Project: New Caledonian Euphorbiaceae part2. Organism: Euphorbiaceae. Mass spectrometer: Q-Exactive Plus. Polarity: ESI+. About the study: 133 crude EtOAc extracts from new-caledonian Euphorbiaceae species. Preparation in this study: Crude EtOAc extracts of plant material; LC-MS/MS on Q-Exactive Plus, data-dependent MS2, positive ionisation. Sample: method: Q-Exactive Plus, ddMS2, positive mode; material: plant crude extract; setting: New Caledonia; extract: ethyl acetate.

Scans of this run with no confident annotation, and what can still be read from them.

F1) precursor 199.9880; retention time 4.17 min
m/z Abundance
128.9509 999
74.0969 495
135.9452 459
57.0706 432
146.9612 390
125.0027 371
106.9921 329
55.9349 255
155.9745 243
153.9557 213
Reads as iron adduct ion (FeC5H8N2O3+). (p = 0.96)

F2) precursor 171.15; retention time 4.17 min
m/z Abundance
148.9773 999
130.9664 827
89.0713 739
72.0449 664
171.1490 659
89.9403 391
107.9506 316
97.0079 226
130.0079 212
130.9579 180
Low-mass fragments fit 89.0713 C3H9N2O+, 72.0449 C3H6NO+.

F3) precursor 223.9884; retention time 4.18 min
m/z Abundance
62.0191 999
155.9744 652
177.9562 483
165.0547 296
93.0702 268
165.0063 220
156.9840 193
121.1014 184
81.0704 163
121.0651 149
Reads as iron adduct ion (FeC7H8N2O3+). (p = 0.94)

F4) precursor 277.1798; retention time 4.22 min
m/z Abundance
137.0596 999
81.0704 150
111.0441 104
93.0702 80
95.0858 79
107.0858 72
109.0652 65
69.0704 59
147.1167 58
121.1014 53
Low-mass fragments fit 111.0441 C6H7O2+, 109.0652 C7H9O+, 107.0858 C8H11+, 95.0858 C7H11+, 93.0702 C7H9+, 81.0704 C6H9+, 69.0704 C5H9+. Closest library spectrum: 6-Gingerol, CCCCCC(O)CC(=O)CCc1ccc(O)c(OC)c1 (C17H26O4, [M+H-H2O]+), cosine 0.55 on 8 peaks; too weak to name it.

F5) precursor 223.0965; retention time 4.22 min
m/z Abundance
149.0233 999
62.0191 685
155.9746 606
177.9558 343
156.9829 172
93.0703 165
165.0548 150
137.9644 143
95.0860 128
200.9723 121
Low-mass fragments fit 95.0860 C7H11+, 93.0703 C7H9+.

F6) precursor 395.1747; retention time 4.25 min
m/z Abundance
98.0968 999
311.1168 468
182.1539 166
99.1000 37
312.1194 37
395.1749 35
Low-mass fragments fit 98.0968 C6H12N+.

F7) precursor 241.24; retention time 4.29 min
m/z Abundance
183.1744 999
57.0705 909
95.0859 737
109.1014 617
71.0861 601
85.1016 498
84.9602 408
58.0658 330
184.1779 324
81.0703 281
Low-mass fragments fit 58.0658 C3H8N+.

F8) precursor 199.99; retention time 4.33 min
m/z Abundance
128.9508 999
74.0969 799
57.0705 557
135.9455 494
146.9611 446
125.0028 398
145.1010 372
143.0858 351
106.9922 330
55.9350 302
Reads as iron adduct ion (FeC4H13O3Cl+). (p = 0.94)

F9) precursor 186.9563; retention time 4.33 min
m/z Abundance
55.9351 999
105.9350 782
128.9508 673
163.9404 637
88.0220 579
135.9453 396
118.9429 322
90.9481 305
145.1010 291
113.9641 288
Reads as inorganic or metal-containing ion. (p = 0.80)

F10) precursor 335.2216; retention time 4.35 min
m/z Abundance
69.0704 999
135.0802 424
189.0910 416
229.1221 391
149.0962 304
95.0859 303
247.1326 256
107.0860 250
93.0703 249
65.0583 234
Low-mass fragments fit 149.0962 C10H13O+, 107.0860 C8H11+, 95.0859 C7H11+, 93.0703 C7H9+, 69.0704 C5H9+.

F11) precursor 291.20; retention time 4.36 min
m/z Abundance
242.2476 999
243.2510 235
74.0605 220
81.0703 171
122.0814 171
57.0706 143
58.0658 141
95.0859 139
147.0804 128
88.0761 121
Low-mass fragments fit 122.0814 C4H12NO3+, 88.0761 C4H10NO+, 81.0703 C6H9+, 74.0605 C3H8NO+, 58.0658 C3H8N+.

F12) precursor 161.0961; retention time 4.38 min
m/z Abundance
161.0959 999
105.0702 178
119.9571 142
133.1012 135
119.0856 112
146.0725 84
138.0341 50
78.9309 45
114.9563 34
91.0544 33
Low-mass fragments fit 119.0856 C9H11+, 105.0702 C8H9+, 91.0544 C7H7+. Often a marker: 91.0544 (benzyl or tropylium); isomers are possible.

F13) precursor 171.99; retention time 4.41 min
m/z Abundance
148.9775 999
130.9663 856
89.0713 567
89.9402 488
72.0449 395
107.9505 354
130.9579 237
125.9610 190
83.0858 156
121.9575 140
Reads as inorganic or metal-containing ion. (p = 0.80)

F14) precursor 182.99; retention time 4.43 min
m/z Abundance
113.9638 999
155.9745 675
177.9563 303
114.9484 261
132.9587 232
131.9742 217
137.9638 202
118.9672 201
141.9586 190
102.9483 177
Reads as inorganic or metal-containing ion. (p = 0.80)

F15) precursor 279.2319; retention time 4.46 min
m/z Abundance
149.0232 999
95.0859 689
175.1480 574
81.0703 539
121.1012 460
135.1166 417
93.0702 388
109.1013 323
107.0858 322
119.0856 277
Low-mass fragments fit 119.0856 C9H11+, 109.1013 C8H13+, 107.0858 C8H11+, 95.0859 C7H11+, 93.0702 C7H9+, 81.0703 C6H9+.
